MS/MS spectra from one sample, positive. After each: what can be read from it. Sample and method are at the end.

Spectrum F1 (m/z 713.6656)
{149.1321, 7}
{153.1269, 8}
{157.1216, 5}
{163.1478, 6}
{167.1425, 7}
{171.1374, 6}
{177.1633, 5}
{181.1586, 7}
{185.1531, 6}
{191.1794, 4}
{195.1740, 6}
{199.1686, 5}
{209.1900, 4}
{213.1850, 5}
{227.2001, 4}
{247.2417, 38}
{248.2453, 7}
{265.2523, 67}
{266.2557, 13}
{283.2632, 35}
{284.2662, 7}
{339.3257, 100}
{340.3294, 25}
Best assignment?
Tentative composition C44H89O6+. Class: Fatty Acyls. tR 323 s.
Annotated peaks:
339.3257 = C22H43O2+
283.2632 = C18H35O2+
265.2523 = C18H33O+
247.2417 = C18H31+
227.2001 = C14H27O2+
213.1850 = C13H25O2+
209.1900 = C14H25O+
199.1686 = C12H23O2+
195.1740 = C13H23O+
191.1794 = C14H23+
185.1531 = C11H21O2+
181.1586 = C12H21O+
177.1633 = C13H21+
171.1374 = C10H19O2+
167.1425 = C11H19O+
157.1216 = C9H17O2+

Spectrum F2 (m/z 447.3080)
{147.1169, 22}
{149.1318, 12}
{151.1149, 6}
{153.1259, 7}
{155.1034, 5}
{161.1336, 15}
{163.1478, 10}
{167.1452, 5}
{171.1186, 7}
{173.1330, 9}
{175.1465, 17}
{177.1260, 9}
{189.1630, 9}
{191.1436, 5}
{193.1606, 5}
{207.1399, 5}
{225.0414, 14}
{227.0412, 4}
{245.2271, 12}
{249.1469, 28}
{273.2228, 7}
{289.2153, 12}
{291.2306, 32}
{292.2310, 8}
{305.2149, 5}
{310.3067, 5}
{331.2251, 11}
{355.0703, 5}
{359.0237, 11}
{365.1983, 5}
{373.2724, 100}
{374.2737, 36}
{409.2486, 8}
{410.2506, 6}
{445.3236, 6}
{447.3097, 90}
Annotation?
No confident formula. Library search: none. tR 306 s.

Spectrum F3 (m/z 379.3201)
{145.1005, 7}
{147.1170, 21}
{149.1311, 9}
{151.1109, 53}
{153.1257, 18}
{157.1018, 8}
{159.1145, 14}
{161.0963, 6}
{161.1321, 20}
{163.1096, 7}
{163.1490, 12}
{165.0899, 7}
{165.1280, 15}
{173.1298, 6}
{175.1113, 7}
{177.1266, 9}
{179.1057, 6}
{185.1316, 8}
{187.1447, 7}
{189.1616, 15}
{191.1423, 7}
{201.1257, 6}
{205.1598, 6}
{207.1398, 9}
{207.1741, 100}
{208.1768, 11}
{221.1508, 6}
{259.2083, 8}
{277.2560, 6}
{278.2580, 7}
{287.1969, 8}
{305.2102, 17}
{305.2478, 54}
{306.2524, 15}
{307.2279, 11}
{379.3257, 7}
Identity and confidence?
Ion C22H44NaO3+, likely [M+Na]+ of C22H44O3; structure open. Class: Fatty Acyls. Another ion of the same compound would help confirm this. tR 317 s.
Annotated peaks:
221.1508 = C12H22NaO2+
207.1741 = C14H23O+
165.1280 = C11H17O+
163.1096 = C9H16NaO+

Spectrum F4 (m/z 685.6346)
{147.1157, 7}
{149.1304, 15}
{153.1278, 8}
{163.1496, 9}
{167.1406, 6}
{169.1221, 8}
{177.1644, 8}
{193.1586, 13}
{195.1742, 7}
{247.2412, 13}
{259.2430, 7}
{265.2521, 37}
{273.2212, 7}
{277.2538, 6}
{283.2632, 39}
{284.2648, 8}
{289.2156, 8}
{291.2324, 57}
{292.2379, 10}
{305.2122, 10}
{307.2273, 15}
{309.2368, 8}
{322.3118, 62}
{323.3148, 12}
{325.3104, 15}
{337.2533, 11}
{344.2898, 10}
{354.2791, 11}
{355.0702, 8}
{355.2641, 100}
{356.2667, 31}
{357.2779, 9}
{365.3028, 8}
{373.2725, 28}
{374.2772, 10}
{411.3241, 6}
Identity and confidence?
Tentative composition C42H85O6+. tR 304 s.

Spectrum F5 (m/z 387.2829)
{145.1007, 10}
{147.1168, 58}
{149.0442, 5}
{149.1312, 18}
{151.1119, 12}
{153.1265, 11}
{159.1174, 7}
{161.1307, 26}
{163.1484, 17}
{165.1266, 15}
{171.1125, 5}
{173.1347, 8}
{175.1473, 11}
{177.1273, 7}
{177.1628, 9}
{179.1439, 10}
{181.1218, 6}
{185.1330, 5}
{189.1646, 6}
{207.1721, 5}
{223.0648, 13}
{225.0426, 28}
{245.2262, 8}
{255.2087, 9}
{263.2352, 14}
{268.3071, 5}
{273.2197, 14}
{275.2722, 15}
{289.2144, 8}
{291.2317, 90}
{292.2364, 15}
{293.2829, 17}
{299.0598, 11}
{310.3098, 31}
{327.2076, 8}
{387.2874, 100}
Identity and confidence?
Low-mass fragments fit 171.1125 C8H15N2O2+. No confident formula. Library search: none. tR 304 s.

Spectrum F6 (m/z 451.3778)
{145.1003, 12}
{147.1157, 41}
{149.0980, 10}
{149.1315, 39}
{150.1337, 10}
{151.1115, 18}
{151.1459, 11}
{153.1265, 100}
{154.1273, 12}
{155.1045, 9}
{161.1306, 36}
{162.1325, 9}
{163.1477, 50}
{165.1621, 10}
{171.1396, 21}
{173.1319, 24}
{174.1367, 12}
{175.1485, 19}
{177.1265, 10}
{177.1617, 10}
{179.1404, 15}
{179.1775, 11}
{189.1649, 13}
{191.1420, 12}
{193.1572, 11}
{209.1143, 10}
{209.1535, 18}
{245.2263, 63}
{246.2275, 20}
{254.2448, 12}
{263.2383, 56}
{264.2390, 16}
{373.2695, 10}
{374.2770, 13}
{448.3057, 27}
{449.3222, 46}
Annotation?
Likely the lipid FA 18:2 ester of 3-hydroxydecanoic acid (C28H50O4, [M+H]+). tR 306 s.
Annotated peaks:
245.2263 = C18H29+
209.1535 = C13H21O2+
191.1420 = C13H19O+
177.1265 = C12H17O+
173.1319 = C13H17+

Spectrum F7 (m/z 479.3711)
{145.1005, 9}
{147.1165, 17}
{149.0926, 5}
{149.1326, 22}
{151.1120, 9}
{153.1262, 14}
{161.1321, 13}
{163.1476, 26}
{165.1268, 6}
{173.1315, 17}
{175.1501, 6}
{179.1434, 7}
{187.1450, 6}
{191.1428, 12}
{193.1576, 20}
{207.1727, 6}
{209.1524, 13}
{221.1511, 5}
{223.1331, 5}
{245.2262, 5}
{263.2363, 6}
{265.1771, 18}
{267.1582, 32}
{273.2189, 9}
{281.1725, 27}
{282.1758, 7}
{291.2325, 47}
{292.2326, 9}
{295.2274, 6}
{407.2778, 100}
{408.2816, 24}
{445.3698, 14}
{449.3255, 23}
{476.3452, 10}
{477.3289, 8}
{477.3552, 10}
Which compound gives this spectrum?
Low-mass fragments fit 173.1315 C13H17+. Ranked ion formulas (unconfirmed): C29H51O5+ 0.19. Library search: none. tR 309 s.

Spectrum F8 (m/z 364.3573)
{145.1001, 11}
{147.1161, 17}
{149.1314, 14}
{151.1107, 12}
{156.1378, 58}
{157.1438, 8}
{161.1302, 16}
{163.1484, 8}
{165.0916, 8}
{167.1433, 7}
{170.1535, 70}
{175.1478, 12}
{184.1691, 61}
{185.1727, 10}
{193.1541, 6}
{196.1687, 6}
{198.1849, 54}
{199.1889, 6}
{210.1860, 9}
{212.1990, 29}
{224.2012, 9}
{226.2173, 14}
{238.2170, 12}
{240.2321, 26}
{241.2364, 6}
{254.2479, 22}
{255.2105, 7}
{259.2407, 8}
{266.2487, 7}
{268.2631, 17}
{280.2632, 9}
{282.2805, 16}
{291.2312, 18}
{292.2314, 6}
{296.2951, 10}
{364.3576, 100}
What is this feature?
A weak lead: FA 18:2 amide of hexylamine, C24H45NO, [M+H]+. tR 323 s.
Annotated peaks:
364.3576 = C24H46NO+ precursor
296.2951 = C19H38NO+ (C5H8 lost)
280.2632 = C18H34NO+ (C6H12 lost)
268.2631 = C17H34NO+ (C7H12 lost)
254.2479 = C16H32NO+
240.2321 = C15H30NO+
238.2170 = C15H28NO+
224.2012 = C14H26NO+
198.1849 = C12H24NO+
196.1687 = C12H22NO+
184.1691 = C11H22NO+
170.1535 = C10H20NO+
167.1433 = C11H19O+
156.1378 = C9H18NO+

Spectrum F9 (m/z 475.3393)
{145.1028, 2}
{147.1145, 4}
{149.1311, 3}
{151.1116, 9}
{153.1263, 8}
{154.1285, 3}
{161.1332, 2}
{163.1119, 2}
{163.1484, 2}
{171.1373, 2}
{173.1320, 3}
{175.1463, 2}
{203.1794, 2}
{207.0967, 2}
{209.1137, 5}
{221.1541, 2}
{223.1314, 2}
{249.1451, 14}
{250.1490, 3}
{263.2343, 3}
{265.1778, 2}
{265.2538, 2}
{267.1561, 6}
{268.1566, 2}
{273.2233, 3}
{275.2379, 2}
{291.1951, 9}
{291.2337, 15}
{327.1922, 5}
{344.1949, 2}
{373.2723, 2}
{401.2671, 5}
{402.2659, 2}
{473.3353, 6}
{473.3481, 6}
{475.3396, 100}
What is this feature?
Tentative composition C27H48NaO5+. Another ion of the same compound would help confirm this. tR 321 s.
Annotated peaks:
401.2671 = C23H38NaO4+ (C4H10O lost)
291.1951 = C18H27O3+
267.1561 = C13H24NaO4+
265.1778 = C14H26NaO3+
263.2343 = C16H32NaO+
249.1451 = C13H22NaO3+
223.1314 = C13H19O3+
221.1541 = C14H21O2+
209.1137 = C10H18NaO3+
203.1794 = C15H23+
173.1320 = C13H17+
171.1373 = C10H19O2+
163.1119 = C11H15O+

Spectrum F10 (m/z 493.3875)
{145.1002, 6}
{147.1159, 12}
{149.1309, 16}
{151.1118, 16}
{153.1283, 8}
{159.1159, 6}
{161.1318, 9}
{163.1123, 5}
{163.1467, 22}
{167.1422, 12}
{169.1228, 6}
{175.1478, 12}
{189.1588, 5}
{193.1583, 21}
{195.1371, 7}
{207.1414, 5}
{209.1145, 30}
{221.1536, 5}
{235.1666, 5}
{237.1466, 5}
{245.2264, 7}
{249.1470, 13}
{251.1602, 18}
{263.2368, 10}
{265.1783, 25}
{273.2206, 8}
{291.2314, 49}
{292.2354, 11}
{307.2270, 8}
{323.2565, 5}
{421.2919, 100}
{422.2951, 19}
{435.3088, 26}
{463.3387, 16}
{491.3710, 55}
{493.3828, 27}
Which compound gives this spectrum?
Tentative composition C30H53O5+. A better scan would help confirm this. tR 318 s.

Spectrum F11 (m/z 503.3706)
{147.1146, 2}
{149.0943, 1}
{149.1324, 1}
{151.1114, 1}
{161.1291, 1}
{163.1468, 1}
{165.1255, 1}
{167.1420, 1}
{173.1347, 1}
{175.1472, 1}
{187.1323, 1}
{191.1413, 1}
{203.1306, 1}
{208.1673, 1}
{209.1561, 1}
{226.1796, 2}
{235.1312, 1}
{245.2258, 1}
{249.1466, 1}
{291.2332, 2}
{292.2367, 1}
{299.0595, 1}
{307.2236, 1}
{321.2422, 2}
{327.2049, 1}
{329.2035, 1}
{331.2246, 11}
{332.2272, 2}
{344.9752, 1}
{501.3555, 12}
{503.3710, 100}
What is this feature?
Tentative composition C29H52NaO5+. tR 320 s.

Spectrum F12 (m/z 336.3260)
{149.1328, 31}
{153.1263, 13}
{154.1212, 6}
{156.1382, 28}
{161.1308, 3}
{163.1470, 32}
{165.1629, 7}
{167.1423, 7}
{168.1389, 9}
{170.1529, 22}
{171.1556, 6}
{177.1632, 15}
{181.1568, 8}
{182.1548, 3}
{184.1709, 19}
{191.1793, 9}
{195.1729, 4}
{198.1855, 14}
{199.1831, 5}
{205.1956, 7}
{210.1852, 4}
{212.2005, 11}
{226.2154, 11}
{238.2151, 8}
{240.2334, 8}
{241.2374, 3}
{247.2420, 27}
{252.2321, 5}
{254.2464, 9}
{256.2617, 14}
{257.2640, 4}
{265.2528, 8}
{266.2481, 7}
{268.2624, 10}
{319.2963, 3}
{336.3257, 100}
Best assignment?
Tentative composition C22H42NO+. tR 319 s.
Annotated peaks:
336.3257 = C22H42NO+ precursor
268.2624 = C17H34NO+ (C5H8 lost)
266.2481 = C17H32NO+ (C5H10 lost)
265.2528 = C18H33O+ (C4H9N lost)
254.2464 = C16H32NO+ (C6H10 lost)
252.2321 = C16H30NO+ (C6H12 lost)
247.2420 = C18H31+ (C4H11NO lost)
238.2151 = C15H28NO+ (C7H14 lost)
226.2154 = C14H28NO+
212.2005 = C13H26NO+
210.1852 = C13H24NO+
205.1956 = C15H25+
198.1855 = C12H24NO+
191.1793 = C14H23+
177.1632 = C13H21+
170.1529 = C10H20NO+
168.1389 = C10H18NO+
167.1423 = C11H19O+
165.1629 = C12H21+
156.1382 = C9H18NO+

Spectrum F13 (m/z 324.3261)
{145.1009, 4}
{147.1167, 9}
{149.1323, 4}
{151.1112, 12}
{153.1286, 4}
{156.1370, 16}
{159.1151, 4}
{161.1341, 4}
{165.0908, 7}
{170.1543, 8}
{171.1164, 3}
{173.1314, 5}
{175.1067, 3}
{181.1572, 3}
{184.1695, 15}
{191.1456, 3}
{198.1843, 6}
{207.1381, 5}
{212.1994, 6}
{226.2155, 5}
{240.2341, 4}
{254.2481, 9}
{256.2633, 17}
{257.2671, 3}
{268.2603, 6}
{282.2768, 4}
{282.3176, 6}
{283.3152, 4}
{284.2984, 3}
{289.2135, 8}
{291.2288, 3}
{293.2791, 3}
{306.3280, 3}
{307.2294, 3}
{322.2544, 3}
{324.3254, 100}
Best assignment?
Tentative composition C21H42NO+. tR 320 s.

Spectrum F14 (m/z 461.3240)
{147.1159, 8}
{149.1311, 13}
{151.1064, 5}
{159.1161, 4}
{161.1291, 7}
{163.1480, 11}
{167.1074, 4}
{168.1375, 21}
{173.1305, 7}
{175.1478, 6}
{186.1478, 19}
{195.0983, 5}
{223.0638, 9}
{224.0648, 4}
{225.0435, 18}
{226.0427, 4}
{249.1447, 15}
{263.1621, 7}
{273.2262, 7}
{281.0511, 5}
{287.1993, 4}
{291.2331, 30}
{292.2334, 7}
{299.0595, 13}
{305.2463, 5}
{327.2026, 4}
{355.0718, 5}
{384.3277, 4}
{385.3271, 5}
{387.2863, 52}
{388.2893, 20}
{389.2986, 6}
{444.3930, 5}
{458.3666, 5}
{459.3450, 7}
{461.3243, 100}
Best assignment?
Tentative composition C26H46NaO5+. Another ion of the same compound would help confirm this. tR 324 s.

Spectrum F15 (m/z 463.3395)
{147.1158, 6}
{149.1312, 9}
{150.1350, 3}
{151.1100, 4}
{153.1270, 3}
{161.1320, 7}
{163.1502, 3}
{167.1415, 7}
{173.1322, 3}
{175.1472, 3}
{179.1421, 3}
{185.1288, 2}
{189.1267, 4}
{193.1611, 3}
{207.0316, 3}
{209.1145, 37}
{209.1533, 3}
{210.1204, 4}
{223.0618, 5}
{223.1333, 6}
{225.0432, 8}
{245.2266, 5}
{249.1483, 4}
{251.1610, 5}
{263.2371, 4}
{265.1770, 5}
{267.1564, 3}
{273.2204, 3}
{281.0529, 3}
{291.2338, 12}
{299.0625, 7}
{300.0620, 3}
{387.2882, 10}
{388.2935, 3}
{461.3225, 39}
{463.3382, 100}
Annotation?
Low-mass fragments fit 173.1322 C13H17+. No confident formula. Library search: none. tR 318 s.

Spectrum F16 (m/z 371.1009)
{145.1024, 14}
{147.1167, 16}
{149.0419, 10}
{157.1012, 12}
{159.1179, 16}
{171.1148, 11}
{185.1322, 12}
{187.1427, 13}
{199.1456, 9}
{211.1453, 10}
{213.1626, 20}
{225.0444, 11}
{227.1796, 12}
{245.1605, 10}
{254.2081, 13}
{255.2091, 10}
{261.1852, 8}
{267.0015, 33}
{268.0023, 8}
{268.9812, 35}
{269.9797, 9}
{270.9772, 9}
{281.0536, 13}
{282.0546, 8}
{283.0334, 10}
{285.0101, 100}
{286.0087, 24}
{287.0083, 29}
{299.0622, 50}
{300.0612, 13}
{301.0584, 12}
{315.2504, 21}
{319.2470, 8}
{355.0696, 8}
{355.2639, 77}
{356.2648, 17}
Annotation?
Low-mass fragments fit 157.1012 C12H13+. No confident formula. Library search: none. tR 315 s.

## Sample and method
Instrument: maXis
Material: synthetic acyl ester mixture with fatty acid C19:2
Run type: standard
Method: LC-MS/MS, maXis Q-ToF, positive mode
Project: Synthetic mixtures of acyl esters
Keywords: acyl esters, lipid
Accession: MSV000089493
